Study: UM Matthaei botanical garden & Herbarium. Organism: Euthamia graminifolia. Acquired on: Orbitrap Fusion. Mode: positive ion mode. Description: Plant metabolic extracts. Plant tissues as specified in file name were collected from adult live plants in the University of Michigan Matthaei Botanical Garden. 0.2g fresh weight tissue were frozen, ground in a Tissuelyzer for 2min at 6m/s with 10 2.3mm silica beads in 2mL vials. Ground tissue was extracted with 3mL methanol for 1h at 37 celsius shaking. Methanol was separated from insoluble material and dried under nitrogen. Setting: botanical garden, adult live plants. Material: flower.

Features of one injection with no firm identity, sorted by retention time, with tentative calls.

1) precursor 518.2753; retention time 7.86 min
83.0498/100.00% = C5H7O+ | 55.0551/15.60% = C4H7+ | 227.0917/14.76% = C11H15O5+ | 327.1452/10.82% = C16H23O7+
Best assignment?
Best ion formula, uncertain: C28H40NO8+.

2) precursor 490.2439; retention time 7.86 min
83.0498/100.00% = C5H7O+ | 55.0551/13.46% = C4H7+ | 227.0915/11.94% = C11H15O5+ | 327.1440/5.36% = C16H23O7+
What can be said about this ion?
Best ion formula, uncertain: C26H36NO8+. This ion alone may not settle the call.

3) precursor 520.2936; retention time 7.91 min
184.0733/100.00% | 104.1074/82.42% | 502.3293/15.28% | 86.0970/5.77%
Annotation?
By mass alone: 104.1074 C5H14NO+, 86.0970 C5H12N+. Commonly read as 104.1074 (choline), though other structures fit.

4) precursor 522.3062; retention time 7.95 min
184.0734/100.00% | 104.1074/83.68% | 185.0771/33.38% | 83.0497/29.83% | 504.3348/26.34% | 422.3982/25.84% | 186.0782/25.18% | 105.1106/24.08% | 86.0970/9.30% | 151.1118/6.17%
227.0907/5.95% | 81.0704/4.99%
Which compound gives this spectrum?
By mass alone: 151.1118 C10H15O+, 104.1074 C5H14NO+, 86.0970 C5H12N+, 83.0497 C5H7O+. Commonly read as 104.1074 (choline), though other structures fit.

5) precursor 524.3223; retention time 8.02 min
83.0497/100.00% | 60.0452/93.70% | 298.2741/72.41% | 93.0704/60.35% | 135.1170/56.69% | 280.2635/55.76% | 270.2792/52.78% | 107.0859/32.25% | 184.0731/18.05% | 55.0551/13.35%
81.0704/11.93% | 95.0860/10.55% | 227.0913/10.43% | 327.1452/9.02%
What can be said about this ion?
By mass alone: 135.1170 C10H15+, 107.0859 C8H11+, 95.0860 C7H11+, 93.0704 C7H9+, 83.0497 C5H7O+, 81.0704 C6H9+.

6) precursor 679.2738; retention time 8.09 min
635.2835/100.00% = C35H40N4NaO6+ | 575.2629/60.89% | 603.2576/37.79% = C34H36N4NaO5+ | 679.2739/21.50% = C36H40N4NaO8+ precursor | 620.2615/16.93% | 543.2363/14.64% | 571.2324/9.48% | 560.2378/9.43% | 647.2474/7.93% = C35H36N4NaO7+ | 619.2549/6.86%
515.2382/5.06% | 588.2330/5.00% | 561.2468/4.88% | 605.2413/4.19% = C35H33N4O6+
Annotation?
Best ion formula, uncertain: C36H40N4NaO8+.
Ranked candidates for C36H40N4O8 [M+Na]+: Cc1c2[nH]c(c1CCC(=O)O)C=c1[nH]c(c(CCC(=O)O)c1C)=Cc1[nH]c(c(CCC(=O)O)c1C)C=c1[nH]c(c(CCC(=O)O)c1C)=C2: 8% | CCc1c(C)c2cc3[nH]c(cc4nc(c(CC(=O)OC)c5nc(cc1[nH]2)C(C)=C5C(=O)OC)C(CCC(=O)OC)C4C)c(C)c3C(=O)O: 4% | none of these: 88%
